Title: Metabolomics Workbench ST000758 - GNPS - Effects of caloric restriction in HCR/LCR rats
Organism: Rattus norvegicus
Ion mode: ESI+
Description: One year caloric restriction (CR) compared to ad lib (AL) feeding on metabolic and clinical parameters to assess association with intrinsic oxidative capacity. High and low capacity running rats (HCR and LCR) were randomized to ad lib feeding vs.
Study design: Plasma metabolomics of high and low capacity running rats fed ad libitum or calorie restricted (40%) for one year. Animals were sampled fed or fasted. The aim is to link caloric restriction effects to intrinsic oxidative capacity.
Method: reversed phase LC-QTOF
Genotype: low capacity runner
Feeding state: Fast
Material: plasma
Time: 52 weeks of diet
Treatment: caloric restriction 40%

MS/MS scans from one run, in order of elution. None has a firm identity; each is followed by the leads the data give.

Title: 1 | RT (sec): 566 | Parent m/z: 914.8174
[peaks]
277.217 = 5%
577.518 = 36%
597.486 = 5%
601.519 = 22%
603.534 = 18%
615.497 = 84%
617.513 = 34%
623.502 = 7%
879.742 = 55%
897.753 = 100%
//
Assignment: Ion formula probably C58H108NO6+. (p = 0.60).
Assigned peaks: 617.513 C39H69O5+ | 615.497 C39H67O5+ | 603.534 C39H71O4+ | 601.519 C39H69O4+ | 577.518 C37H69O4+ | 277.217 C18H29O2+

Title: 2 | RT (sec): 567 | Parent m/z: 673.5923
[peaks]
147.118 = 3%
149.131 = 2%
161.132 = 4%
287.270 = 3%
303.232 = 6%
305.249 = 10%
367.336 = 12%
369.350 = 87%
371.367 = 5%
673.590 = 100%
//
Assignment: Probably CE 20:4, C47H76O2, as [M+H]+. This scan alone may not settle the call. (p = 0.82).
Assigned peaks: 673.590 precursor | 371.367 C27H47+ | 369.350 C27H45+ | 367.336 C27H43+ | 305.249 C20H33O2+ | 303.232 C20H31O2+ | 161.132 C12H17+

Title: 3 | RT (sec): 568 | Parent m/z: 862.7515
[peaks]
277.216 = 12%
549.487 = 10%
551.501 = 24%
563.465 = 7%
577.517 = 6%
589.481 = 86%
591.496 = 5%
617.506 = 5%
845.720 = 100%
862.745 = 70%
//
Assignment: Likely formula C53H96O7 ([M+NH4]+, ion C53H100NO7+). Likely class: Glycerolipids. (p = 0.94).
Assigned peaks: 862.745 precursor | 845.720 C53H97O7+ | 591.496 C37H67O5+ | 589.481 C37H65O5+ | 577.517 C37H69O4+ | 563.465 C35H63O5+ | 549.487 C35H65O4+ | 277.216 C18H29O2+

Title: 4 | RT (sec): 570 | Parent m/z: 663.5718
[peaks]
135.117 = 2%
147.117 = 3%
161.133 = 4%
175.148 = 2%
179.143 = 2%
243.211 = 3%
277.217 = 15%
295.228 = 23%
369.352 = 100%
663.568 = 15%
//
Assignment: Likely formula C45H74O3 ([M+H]+, ion C45H75O3+). (p = 1.00).
Possible structures for C45H74O3 [M+H]+ (probability): CCCCCc1oc(CCCCCCC(=O)OC2CCC3(C)C(=CCC4C3CCC3(C)C(C(C)CCCC(C)C)CCC43)C2)c(C)c1C (0.14) | not listed (0.86)
Assigned peaks: 663.568 precursor | 369.352 C27H45+ | 295.228 C18H31O3+ | 277.217 C18H29O2+

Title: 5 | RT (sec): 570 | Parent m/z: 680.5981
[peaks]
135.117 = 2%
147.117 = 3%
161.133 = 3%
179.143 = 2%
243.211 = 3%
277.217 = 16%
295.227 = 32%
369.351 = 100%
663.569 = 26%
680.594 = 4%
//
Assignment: Tentatively CCCc1oc(CCCCCCCCC(=O)OC2CCC3(C)C(=CCC4C3CCC3(C)C(C(C)CCCC(C)C)CCC43)C2)c(C)c1C or a related isomer (C45H74O3, [M+NH4]+). Likely class: Steroids and steroid derivatives. (p = 0.53).
Possible structures for C45H74O3 [M+NH4]+ (probability): CCCCCc1oc(CCCCCCC(=O)OC2CCC3(C)C(=CCC4C3CCC3(C)C(C(C)CCCC(C)C)CCC43)C2)c(C)c1C (0.14) | CCCc1oc(CCCCCCCCC(=O)OC2CCC3(C)C(=CCC4C3CCC3(C)C(C(C)CCCC(C)C)CCC43)C2)c(C)c1C (0.10) | not listed (0.76)
Assigned peaks: 680.594 precursor | 663.569 C45H75O3+ | 369.351 C27H45+ | 295.227 C18H31O3+ | 277.217 C18H29O2+

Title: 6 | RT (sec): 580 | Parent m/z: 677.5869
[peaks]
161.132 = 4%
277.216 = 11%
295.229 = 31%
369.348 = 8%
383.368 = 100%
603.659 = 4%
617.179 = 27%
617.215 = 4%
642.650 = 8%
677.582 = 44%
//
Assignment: Ion formula probably C46H77O3+. This scan alone may not settle the call. (p = 0.77).
Assigned peaks: 677.582 precursor | 383.368 C28H47+ | 277.216 C18H29O2+

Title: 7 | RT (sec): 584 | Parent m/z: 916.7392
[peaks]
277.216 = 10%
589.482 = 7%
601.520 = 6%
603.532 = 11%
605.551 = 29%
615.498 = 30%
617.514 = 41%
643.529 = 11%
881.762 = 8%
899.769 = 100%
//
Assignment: Ion formula C59H98NO6+; adduct and structure open. Likely class: Glycerolipids. (p = 0.95).
Assigned peaks: 643.529 C41H71O5+ | 617.514 C39H69O5+ | 615.498 C39H67O5+ | 605.551 C39H73O4+ | 601.520 C39H69O4+ | 589.482 C37H65O5+ | 277.216 C18H29O2+

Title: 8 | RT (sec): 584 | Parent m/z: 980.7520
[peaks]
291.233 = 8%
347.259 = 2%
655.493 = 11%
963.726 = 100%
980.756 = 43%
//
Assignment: Ion formula probably C58H103NNaO9+. This ion alone may not settle the call. (p = 0.65).
Assigned peaks: 980.756 precursor | 963.726 C58H100NaO9+ | 291.233 C19H31O2+

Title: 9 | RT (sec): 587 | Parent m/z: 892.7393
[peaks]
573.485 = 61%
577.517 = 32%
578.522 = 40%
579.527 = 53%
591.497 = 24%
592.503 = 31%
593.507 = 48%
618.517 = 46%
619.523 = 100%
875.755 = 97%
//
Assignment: Ion formula probably C57H98NO6+. This scan alone may not settle the call.

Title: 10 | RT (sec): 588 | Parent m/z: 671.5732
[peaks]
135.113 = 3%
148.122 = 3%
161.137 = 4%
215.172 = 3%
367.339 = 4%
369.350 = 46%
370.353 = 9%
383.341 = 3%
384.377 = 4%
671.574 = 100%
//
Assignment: Tentatively the lipid CE 18:2 (C45H76O2, [M+Na]+). (p = 0.58)

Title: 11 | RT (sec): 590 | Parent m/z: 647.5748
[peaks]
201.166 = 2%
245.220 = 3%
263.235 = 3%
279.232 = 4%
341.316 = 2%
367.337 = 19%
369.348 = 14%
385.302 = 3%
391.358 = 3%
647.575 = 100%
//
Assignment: Probably CE 18:3, C45H74O2, as [M+H]+.

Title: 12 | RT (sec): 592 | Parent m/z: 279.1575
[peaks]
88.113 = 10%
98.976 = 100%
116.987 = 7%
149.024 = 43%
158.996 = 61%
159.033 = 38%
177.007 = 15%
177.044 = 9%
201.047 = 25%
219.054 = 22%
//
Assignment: Likely calcium adduct ion: CaC10H27N2O4+. (p = 0.73)

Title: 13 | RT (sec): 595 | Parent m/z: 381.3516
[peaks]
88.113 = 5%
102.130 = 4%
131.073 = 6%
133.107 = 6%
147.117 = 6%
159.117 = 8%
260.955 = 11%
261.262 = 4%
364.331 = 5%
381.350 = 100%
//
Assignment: Fragments with one fitting formula: 159.117 C12H15+, 147.117 C11H15+, 88.113 C5H14N+.

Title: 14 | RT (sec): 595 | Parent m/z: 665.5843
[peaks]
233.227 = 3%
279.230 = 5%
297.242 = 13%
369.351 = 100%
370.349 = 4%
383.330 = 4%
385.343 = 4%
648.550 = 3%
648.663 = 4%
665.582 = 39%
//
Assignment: Tentatively the lipid CE 18:2;O (C45H76O3, [M+H]+). This ion alone may not settle the call. (p = 0.55).
Assigned peaks: 665.582 precursor | 383.330 C27H43O+ | 369.351 C27H45+ | 297.242 C18H33O3+

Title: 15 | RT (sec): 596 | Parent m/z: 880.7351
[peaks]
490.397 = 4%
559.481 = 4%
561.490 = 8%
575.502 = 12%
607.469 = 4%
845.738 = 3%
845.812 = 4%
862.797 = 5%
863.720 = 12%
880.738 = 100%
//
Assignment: Ion formula C56H98NO6+; adduct and structure open. Likely class: Glycerolipids. (p = 0.91).
Assigned peaks: 880.738 precursor | 575.502 C37H67O4+ | 561.490 C36H65O4+

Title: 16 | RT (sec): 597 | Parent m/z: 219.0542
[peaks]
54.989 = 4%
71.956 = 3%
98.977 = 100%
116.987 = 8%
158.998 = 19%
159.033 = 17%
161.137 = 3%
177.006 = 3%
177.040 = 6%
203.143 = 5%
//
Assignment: Reads as metal adduct ion. (p = 0.60)

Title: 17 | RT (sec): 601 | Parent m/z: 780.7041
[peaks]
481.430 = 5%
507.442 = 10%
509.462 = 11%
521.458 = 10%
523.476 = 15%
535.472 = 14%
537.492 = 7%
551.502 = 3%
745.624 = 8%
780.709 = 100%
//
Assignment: Ion formula C48H94NO6+; adduct and structure open. This scan alone may not settle the call.

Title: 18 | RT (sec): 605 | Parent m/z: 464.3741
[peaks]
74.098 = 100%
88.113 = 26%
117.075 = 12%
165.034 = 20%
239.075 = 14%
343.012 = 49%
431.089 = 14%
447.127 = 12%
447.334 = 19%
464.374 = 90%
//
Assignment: Ion formula probably C28H50NO4+. This scan alone may not settle the call. Much of the strong signal is not assigned to this ion.

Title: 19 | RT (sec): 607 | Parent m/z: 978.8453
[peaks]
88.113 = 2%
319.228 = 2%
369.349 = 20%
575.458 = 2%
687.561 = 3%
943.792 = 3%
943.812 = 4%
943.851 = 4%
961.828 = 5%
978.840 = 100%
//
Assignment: Precursor loses H2O + NH3 to 943.812. Fragments with one fitting formula: 88.113 C5H14N+.

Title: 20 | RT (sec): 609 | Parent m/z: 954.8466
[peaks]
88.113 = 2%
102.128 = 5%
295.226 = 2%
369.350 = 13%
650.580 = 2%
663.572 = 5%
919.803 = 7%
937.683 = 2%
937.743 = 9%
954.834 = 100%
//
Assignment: Ion formula probably C61H112NO6+.

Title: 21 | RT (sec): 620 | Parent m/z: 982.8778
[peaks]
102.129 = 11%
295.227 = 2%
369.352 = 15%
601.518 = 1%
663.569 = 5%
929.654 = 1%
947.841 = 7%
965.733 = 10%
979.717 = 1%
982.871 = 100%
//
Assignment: Precursor loses H2O + NH3 to 947.841. Fragments with one fitting formula: 102.129 C6H16N+.

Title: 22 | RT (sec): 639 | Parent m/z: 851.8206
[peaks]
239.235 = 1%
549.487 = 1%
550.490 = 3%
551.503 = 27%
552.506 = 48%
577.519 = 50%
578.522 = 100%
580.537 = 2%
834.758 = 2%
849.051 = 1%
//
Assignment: Ion formula probably C54H108NO5+. What was isolated is the M+1 isotope of that ion.

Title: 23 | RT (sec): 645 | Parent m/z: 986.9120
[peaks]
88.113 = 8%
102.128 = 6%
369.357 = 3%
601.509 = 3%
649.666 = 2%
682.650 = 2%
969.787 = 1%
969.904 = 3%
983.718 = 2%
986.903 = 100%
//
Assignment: Fragments with one fitting formula: 102.128 C6H16N+, 88.113 C5H14N+.

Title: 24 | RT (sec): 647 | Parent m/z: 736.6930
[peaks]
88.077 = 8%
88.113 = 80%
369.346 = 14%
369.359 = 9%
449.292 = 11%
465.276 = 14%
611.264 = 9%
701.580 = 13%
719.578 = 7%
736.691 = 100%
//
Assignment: Fragments with one fitting formula: 88.113 C5H14N+, 88.077 C4H10NO+.

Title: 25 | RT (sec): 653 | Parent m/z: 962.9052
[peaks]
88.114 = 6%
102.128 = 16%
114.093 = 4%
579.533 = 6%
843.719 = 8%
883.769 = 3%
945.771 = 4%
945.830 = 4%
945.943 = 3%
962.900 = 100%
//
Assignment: Ion formula probably C61H120NO6+. This scan alone may not settle the call.

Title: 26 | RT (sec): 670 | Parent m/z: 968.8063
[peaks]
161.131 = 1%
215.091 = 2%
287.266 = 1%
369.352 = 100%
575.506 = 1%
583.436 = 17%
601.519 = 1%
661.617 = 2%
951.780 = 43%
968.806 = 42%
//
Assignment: Ion formula probably C64H106NO5+. (p = 0.56).
Assigned peaks: 968.806 precursor | 951.780 C64H103O5+ | 583.436 C37H59O5+ | 369.352 C27H45+

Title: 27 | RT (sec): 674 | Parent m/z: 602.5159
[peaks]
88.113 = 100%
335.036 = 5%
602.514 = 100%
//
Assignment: Ion formula probably C38H68NO4+. This scan alone may not settle the call. (p = 0.81).
Possible structures (probability): CCCCCNC(=O)CCCCCCCCCCCCCOC1CC2(C)C(O)CCC2C2CCC3CC(=O)CCC3(C)C12 as [M+H]+ (0.10) | CCCCCCCCCCCCCCCCCCCCCCCCCCCCCc1cc(=O)c2c(O)cc(O)cc2o1 as [M+NH4]+ (0.07) | not listed (0.83)
Assigned peaks: 602.514 precursor | 88.113 C5H14N+

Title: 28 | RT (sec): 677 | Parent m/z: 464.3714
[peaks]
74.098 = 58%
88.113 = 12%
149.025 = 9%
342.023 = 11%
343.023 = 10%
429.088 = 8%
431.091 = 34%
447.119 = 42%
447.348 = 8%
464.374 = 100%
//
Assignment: Ion formula probably C28H50NO4+. This scan alone may not settle the call. Much of the strong signal is not assigned to this ion.

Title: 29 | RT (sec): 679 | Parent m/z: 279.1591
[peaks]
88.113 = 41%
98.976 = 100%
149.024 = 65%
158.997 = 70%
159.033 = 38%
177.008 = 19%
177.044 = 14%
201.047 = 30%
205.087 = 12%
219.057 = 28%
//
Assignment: Likely calcium adduct ion: CaC10H27N2O4+. (p = 0.73)

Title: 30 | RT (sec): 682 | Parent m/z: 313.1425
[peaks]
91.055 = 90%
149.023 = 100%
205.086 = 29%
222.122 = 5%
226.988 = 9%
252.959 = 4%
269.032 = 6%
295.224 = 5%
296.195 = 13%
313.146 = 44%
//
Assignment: Likely Benzyl butyl phthalate, CCCCOC(=O)c1ccccc1C(=O)OCc1ccccc1 or a close isomer (C19H20O4, [M+H]+). This scan alone may not settle the call. (p = 0.82).
Possible structures for C19H20O4 [M+H]+ (probability): Benzyl butyl phthalate, CCCCOC(=O)c1ccccc1C(=O)OCc1ccccc1 (0.82) | not listed (0.18)
Assigned peaks: 313.146 precursor | 205.086 C12H13O3+ | 149.023 C8H5O3+ | 91.055 C7H7+
